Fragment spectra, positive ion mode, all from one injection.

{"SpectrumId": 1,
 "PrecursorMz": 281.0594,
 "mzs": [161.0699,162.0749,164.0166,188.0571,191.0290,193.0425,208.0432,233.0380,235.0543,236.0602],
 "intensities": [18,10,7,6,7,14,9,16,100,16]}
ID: Ion C12H13N2O4S+, likely [M+H]+ of C12H12N2O4S; structure open. Elutes at 76 s.

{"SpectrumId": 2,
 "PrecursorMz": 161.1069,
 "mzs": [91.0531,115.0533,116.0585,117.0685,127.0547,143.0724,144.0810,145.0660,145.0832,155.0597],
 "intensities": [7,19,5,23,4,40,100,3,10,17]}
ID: Likely Tryptamine, NCCc1c[nH]c2ccccc12 (C10H12N2, [M+H]+). Elutes at 130 s.
Candidates for C10H12N2 [M+H]+, with the chance of each: 0.83 Tryptamine, NCCc1c[nH]c2ccccc12 | 0.17 none of these
Annotated peaks: 91.0531: C7H7+ (C3H6N2 lost) | 115.0533: C9H7+ (CH6N2 lost) | 143.0724: C10H9N+• | 144.0810: C10H10N+ (NH3 lost)

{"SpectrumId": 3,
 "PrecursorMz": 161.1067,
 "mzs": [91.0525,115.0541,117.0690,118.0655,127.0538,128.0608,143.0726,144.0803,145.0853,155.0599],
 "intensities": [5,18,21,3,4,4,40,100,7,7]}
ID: Likely Tryptamine, NCCc1c[nH]c2ccccc12 (C10H12N2, [M+H]+). Class: Indoles and derivatives. Elutes at 132 s.
Candidates for C10H12N2 [M+H]+, with the chance of each: 0.83 Tryptamine, NCCc1c[nH]c2ccccc12 | 0.17 none of these
Annotated peaks: 115.0541: C9H7+ (CH6N2 lost) | 117.0690: C9H9+ (CH4N2 lost) | 143.0726: C10H9N+• | 144.0803: C10H10N+ (NH3 lost)

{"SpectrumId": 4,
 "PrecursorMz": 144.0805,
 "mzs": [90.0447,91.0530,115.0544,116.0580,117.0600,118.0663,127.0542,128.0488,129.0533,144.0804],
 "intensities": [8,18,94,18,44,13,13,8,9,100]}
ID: Best ion formula, uncertain: C10H10N+. This scan alone may not settle the call. Elutes at 133 s.
Annotated peaks: 91.0530: C7H7+ (C3H3N lost) | 115.0544: C9H7+ (CH3N lost) | 127.0542: C10H7+ (NH3 lost) | 128.0488: C9H6N+ (CH4 lost) | 144.0804: C10H10N+ precursor

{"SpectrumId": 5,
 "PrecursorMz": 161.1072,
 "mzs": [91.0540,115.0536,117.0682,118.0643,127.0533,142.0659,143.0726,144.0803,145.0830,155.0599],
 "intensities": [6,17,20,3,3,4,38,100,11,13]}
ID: Likely Tryptamine, NCCc1c[nH]c2ccccc12 (C10H12N2, [M+H]+). Elutes at 137 s.
Candidates for C10H12N2 [M+H]+, with the chance of each: 0.83 Tryptamine, NCCc1c[nH]c2ccccc12 | 0.17 none of these
Annotated peaks: 91.0540: C7H7+ (C3H6N2 lost) | 115.0536: C9H7+ (CH6N2 lost) | 143.0726: C10H9N+• | 144.0803: C10H10N+ (NH3 lost)

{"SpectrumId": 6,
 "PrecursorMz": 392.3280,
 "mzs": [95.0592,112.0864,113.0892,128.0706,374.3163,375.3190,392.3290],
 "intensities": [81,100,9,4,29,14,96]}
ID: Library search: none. Formula: undetermined. Mass differences fit H2O to 374.3163. Fragments with one fitting formula: 112.0864 C5H10N3+. Elutes at 366 s.

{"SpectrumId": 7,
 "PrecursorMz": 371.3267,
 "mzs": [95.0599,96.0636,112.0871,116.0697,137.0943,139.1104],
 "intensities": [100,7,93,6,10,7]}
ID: The ion is C21H43N2O3+. Class: Carboxylic acids and derivatives. This scan alone may not settle the call. Elutes at 385 s.
Annotated peaks: 95.0599: C5H7N2+ | 116.0697: C5H10NO2+ | 139.1104: C9H15O+

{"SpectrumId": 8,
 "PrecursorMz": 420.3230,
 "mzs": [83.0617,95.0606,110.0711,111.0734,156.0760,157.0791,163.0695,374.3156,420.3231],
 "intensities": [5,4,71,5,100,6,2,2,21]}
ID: Tentatively the lipid FA 18:1 amide of histidine (C24H41N3O3, [M+H]+). Elutes at 391 s.
Annotated peaks: 110.0711: C5H8N3+ | 156.0760: C6H10N3O2+ | 420.3231: C24H42N3O3+ precursor

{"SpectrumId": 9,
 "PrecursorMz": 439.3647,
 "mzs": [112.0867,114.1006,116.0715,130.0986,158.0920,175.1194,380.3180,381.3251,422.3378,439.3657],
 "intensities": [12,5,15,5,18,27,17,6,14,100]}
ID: Ion C24H47N4O3+, likely [M+H]+ of C24H46N4O3; structure open. This scan alone may not settle the call. Elutes at 394 s.
Annotated peaks: 112.0867: C5H10N3+ | 158.0920: C6H12N3O2+ | 422.3378: C24H44N3O3+ (NH3 lost) | 439.3657: C24H47N4O3+ precursor

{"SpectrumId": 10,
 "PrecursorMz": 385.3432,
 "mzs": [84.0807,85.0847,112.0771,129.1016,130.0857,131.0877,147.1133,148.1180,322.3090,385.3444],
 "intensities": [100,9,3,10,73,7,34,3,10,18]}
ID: Ion C22H45N2O3+, likely [M+H]+ of C22H44N2O3; structure open. Elutes at 403 s.
Candidates for C22H44N2O3 [M+H]+, with the chance of each: 0.18 2-amino-6-(hexadecanoylamino)hexanoic acid, CCCCCCCCCCCCCCCC(=O)NCCCCC(N)C(=O)O | 0.12 Lys-C16:0, CCCCCCCCCCCCCCCC(=O)NC(CCCCN)C(=O)O | 0.70 none of these
Annotated peaks: 84.0807: C5H10N+ | 129.1016: C6H13N2O+ | 130.0857: C6H12NO2+ | 147.1133: C6H15N2O2+ | 322.3090: C21H40NO+ (CH5NO2 lost) | 385.3444: C22H45N2O3+ precursor

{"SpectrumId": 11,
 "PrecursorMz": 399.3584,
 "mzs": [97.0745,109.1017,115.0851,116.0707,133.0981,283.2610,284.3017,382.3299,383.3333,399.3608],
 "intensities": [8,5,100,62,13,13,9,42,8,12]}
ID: The ion is C23H47N2O3+. This scan alone may not settle the call. Elutes at 416 s.

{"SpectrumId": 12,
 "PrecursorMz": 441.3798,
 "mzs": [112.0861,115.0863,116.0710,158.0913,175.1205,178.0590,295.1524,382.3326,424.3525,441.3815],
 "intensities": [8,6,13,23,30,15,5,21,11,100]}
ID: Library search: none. Formula: undetermined. Mass differences fit NH3 to 424.3525. Fragments with one fitting formula: 115.0863 C5H11N2O+, 112.0861 C5H10N3+. Elutes at 416 s.

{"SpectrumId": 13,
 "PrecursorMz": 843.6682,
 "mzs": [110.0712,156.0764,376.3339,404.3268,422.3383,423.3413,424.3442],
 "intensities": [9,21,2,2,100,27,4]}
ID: Ion C48H87N6O6+, likely [2M+H]+ of C24H43N3O3; structure open. Another ion of the same compound would help confirm this. Elutes at 419 s.
Annotated peaks: 110.0712: C5H8N3+ | 156.0764: C6H10N3O2+

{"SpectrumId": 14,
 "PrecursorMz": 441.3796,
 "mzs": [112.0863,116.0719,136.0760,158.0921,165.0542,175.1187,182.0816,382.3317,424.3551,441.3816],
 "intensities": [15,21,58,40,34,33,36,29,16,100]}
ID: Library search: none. Formula: undetermined. Fragments with one fitting formula: 158.0921 C6H12N3O2+, 112.0863 C5H10N3+. Elutes at 433 s.

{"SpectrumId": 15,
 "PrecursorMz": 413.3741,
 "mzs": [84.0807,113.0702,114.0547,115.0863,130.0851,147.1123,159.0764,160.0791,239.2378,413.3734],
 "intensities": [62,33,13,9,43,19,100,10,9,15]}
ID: Tentatively Lys-C18:0, CCCCCCCCCCCCCCCCCC(=O)NC(CCCCN)C(=O)O or a related isomer (C24H48N2O3, [M+H]+). Class: Carboxylic acids and derivatives. Elutes at 441 s.
Candidates for C24H48N2O3 [M+H]+, with the chance of each: 0.30 2-amino-6-(octadecanoylamino)hexanoic acid, CCCCCCCCCCCCCCCCCC(=O)NCCCCC(N)C(=O)O | 0.10 Lys-C18:0, CCCCCCCCCCCCCCCCCC(=O)NC(CCCCN)C(=O)O | 0.60 none of these
Annotated peaks: 84.0807: C5H10N+ | 113.0702: C5H9N2O+ | 114.0547: C5H8NO2+ | 115.0863: C5H11N2O+ | 130.0851: C6H12NO2+ | 147.1123: C6H15N2O2+ | 159.0764: C6H11N2O3+ | 413.3734: C24H49N2O3+ precursor

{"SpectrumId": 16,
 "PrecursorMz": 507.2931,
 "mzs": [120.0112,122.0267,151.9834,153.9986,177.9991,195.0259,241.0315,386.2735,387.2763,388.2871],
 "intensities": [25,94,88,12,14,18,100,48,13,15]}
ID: The ion is C24H47N2O5S2+. Elutes at 446 s.
Annotated peaks: 120.0112: C3H6NO2S+ | 122.0267: C3H8NO2S+ | 151.9834: C3H6NO2S2+ | 153.9986: C3H8NO2S2+ | 177.9991: C5H8NO2S2+ | 388.2871: C21H42NO3S+ (C3H5NO2S lost)

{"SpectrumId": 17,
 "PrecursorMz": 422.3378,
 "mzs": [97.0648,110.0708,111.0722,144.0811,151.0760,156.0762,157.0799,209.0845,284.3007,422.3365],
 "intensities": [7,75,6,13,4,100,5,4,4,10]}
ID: Tentatively 3-(1H-imidazol-5-yl)-2-(octadecanoylamino)propanoic acid, CCCCCCCCCCCCCCCCCC(=O)NC(Cc1cnc[nH]1)C(=O)O or a related isomer (C24H43N3O3, [M+H]+). Class: Carboxylic acids and derivatives. Elutes at 454 s.
Candidates for C24H43N3O3 [M+H]+, with the chance of each: 0.21 His-C18:0, CCCCCCCCCCCCCCCCCC(=O)NC(Cc1ncc[nH]1)C(=O)O | 0.12 3-(1H-imidazol-5-yl)-2-(octadecanoylamino)propanoic acid, CCCCCCCCCCCCCCCCCC(=O)NC(Cc1cnc[nH]1)C(=O)O | 0.67 none of these
Annotated peaks: 97.0648: C6H9O+ | 110.0708: C5H8N3+ | 144.0811: C10H10N+ | 156.0762: C6H10N3O2+ | 422.3365: C24H44N3O3+ precursor

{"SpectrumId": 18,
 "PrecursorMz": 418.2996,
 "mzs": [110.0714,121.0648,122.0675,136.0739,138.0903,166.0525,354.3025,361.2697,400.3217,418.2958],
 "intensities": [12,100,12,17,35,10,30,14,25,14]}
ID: Ion C22H44NO4S+, likely [M+H]+ of C22H43NO4S; structure open. This scan alone may not settle the call. Elutes at 472 s.
Annotated peaks: 121.0648: C8H9O+ | 138.0903: C8H12NO+ | 166.0525: C5H12NO3S+ | 418.2958: C22H44NO4S+ precursor

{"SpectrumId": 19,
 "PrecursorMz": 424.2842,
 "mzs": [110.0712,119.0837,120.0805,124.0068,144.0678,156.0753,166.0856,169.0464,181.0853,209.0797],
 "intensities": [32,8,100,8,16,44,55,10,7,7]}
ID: Ion C27H38NO3+, likely [M+H]+ of C27H37NO3; structure open. Elutes at 475 s.
Annotated peaks: 120.0805: C8H10N+ | 166.0856: C9H12NO2+ | 181.0853: C10H13O3+

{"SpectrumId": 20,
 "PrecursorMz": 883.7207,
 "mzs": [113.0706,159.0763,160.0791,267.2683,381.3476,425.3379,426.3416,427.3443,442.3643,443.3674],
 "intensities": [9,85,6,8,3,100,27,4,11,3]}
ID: Ion C48H95N6O8+, likely [2M+H]+ of C24H47N3O4; structure open. Class: Carboxylic acids and derivatives. Another ion of the same compound would help confirm this. Elutes at 482 s.
Annotated peaks: 113.0706: C5H9N2O+ | 159.0763: C6H11N2O3+ | 267.2683: C18H35O+ | 425.3379: C25H41N6+

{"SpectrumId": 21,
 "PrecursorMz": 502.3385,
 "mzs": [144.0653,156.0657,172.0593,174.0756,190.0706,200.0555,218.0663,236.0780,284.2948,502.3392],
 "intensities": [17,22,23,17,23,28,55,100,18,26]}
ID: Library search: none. Formula: undetermined. Fragments with one fitting formula: 174.0756 C7H12NO4+, 144.0653 C6H10NO3+. Elutes at 484 s.

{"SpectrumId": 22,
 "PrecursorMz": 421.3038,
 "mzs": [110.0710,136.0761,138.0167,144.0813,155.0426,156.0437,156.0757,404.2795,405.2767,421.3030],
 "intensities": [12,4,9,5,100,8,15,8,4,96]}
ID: Likely 4-amino-2-(octadecanoylamino)-4-oxobutanoic acid, CCCCCCCCCCCCCCCCCC(=O)NC(CC(N)=O)C(=O)O or a close isomer (C22H42N2O4, [M+Na]+). Another ion of the same compound would help confirm this. Elutes at 488 s.
Annotated peaks: 136.0761: C8H10NO+ | 138.0167: C4H5NNaO3+ | 144.0813: C10H10N+ | 155.0426: C4H8N2NaO3+ | 421.3030: C22H42N2NaO4+ precursor

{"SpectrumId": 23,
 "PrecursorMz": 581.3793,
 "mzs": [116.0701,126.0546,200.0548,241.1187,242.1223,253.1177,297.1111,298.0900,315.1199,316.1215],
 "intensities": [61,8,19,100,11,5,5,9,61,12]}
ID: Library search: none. Formula: undetermined. Fragments with one fitting formula: 126.0546 C6H8NO2+, 116.0701 C5H10NO2+. Elutes at 495 s.

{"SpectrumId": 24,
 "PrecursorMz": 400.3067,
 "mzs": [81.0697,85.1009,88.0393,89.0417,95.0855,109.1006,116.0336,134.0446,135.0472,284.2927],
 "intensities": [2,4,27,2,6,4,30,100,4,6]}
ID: Ion C22H42NO5+, likely [M+H]+ of C22H41NO5; structure open. Elutes at 497 s.
Candidates for C22H41NO5 [M+H]+, with the chance of each: 0.30 2-(octadecanoylamino)butanedioic acid, CCCCCCCCCCCCCCCCCC(=O)NC(CC(=O)O)C(=O)O | 0.03 N,N-bis(2-hydroxyacetyl)-16-methylheptadecanamide, CC(C)CCCCCCCCCCCCCCC(=O)N(C(=O)CO)C(=O)CO | 0.67 none of these
Annotated peaks: 85.1009: C6H13+ | 88.0393: C3H6NO2+ | 95.0855: C7H11+ | 116.0336: C4H6NO3+ | 134.0446: C4H8NO4+

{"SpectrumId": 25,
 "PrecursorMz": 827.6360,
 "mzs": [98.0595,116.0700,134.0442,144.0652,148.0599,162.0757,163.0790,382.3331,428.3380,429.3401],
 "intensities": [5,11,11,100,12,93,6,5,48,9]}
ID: The ion is C46H87N2O10+. This scan alone may not settle the call. Elutes at 498 s.
Candidates for C23H43NO5 [2M+H]+, with the chance of each: 0.30 Glu-C18:0, CCCCCCCCCCCCCCCCCC(=O)NC(CCC(=O)O)C(=O)O | 0.04 4-amino-5-octadecanoyloxy-5-oxopentanoic acid, CCCCCCCCCCCCCCCCCC(=O)OC(=O)C(N)CCC(=O)O | 0.66 none of these
Annotated peaks: 98.0595: C5H8NO+ | 116.0700: C5H10NO2+ | 134.0442: C4H8NO4+ | 144.0652: C6H10NO3+ | 148.0599: C5H10NO4+ | 162.0757: C6H12NO4+ | 428.3380: C27H44N2O2+•

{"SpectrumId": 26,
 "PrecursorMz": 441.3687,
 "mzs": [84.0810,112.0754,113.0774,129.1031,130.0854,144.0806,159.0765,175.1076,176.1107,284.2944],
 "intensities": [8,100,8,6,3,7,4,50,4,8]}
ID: Tentatively 6-(dodecanoylamino)-2-(heptanoylamino)hexanoic acid, CCCCCCCCCCCC(=O)NCCCCC(NC(=O)CCCCCC)C(=O)O or a related isomer (C25H48N2O4, [M+H]+). Elutes at 500 s.
Annotated peaks: 84.0810: C5H10N+ | 112.0754: C6H10NO+ | 144.0806: C10H10N+ | 175.1076: C7H15N2O3+ | 284.2944: C18H38NO+ (C7H11NO3 lost)

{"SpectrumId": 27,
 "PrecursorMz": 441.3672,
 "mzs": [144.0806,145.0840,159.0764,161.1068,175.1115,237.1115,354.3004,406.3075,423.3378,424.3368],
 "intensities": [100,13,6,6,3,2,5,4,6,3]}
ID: Ion C25H49N2O4+, likely [M+H]+ of C25H48N2O4; structure open. This scan alone may not settle the call. Elutes at 507 s.
Annotated peaks: 144.0806: C10H10N+ | 159.0764: C6H11N2O3+ | 161.1068: C10H13N2+ | 354.3004: C21H40NO3+ (C4H9NO lost)

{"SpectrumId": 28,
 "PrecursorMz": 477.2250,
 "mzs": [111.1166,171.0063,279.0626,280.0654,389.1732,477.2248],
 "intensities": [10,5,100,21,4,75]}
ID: Tentatively CC(C)C(=O)OCC(C)(C)C(OC(=O)c1ccccc1C(=O)OCc1ccccc1)C(C)C or a related isomer (C27H34O6, [M+Na]+). Elutes at 509 s.
Candidates for C27H34O6 [M+Na]+, with the chance of each: 0.55 CC(C)C(=O)OCC(C)(C)C(OC(=O)c1ccccc1C(=O)OCc1ccccc1)C(C)C | 0.08 CCCC(=O)OCC(C)(C)C(OC(=O)c1ccccc1C(=O)OCc1ccccc1)C(C)C | 0.03 CC(C)C(=O)OC(C(C)C)C(C)(C)COC(=O)c1ccccc1C(=O)OCc1ccccc1 (in silico) | 0.34 none of these
Annotated peaks: 111.1166: C8H15+ | 279.0626: C15H12NaO4+ (C12H22O2 lost) | 477.2248: C27H34NaO6+ precursor

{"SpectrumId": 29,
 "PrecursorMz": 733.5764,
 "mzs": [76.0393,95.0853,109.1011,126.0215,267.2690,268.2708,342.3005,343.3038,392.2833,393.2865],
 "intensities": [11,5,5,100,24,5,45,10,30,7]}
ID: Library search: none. Formula: undetermined. Fragments with one fitting formula: 95.0853 C7H11+, 76.0393 C2H6NO2+. Elutes at 520 s.

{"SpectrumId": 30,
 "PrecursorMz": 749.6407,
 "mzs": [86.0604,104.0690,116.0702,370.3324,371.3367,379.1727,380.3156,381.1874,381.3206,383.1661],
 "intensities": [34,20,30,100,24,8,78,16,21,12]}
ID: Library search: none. Formula: undetermined. Fragments with one fitting formula: 116.0702 C5H10NO2+, 86.0604 C4H8NO+. Elutes at 524 s.

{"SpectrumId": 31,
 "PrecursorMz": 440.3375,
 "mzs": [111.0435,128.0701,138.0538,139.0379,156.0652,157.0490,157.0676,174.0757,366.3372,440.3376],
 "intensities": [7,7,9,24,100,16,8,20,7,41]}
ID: Best ion formula, uncertain: C25H46NO5+. Elutes at 527 s.
Annotated peaks: 111.0435: C6H7O2+ | 128.0701: C6H10NO2+ | 138.0538: C7H8NO2+ | 139.0379: C7H7O3+ | 156.0652: C7H10NO3+ | 157.0490: C7H9O4+ | 174.0757: C7H12NO4+ | 440.3376: C25H46NO5+ precursor

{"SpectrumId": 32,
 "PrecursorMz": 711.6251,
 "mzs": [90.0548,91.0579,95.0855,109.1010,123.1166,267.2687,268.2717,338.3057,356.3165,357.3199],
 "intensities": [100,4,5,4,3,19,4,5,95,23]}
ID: Best ion formula, uncertain: C42H83N2O6+. Elutes at 530 s.
Annotated peaks: 90.0548: C3H8NO2+ | 95.0855: C7H11+ | 109.1010: C8H13+ | 338.3057: C21H40NO2+ | 356.3165: C24H40N2+•

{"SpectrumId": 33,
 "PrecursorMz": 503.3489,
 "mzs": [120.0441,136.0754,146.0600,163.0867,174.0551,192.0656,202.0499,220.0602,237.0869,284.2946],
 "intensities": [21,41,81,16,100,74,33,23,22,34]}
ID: Ion C29H47N2O5+, likely [M+H]+ of C29H46N2O5; structure open. Elutes at 534 s.
Candidates for C29H46N2O5 [M+H]+, with the chance of each: 0.19 CCCCCCCCCCCCCCCCCC(=O)NC(CC(=O)c1ccccc1NC=O)C(=O)O (in silico) | 0.81 none of these
Annotated peaks: 120.0441: C7H6NO+ | 136.0754: C8H10NO+ | 146.0600: C9H8NO+ | 163.0867: C9H11N2O+ | 174.0551: C10H8NO2+ | 192.0656: C10H10NO3+ | 202.0499: C11H8NO3+ | 220.0602: C11H10NO4+ | 237.0869: C11H13N2O4+ | 284.2946: C18H38NO+

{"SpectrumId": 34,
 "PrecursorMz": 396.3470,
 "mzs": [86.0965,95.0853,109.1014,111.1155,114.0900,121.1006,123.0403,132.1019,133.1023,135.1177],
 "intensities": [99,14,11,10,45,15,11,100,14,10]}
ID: Probably FA 18:1 amide of leucine, C24H45NO3, as [M+H]+. Elutes at 536 s.
Annotated peaks: 86.0965: C5H12N+ | 95.0853: C7H11+ | 109.1014: C8H13+ | 111.1155: C8H15+ | 121.1006: C9H13+ | 132.1019: C6H14NO2+

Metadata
Instrument: maXis
Preparation in this study: Fatty acids chemically coupled to amines; crude mixtures analysed by LC-MS/MS on a Bruker maXis Q-ToF in positive mode, Kinetex polar C18 column, water/acetonitrile with 0.1% formic acid gradient.
Run type: standard
Material: synthetic N-acyl amide mixture from C18:0 fatty acid
Method: LC-MS/MS positive mode, maXis Q-ToF
Project: Synthetic mixtures of acyl amides
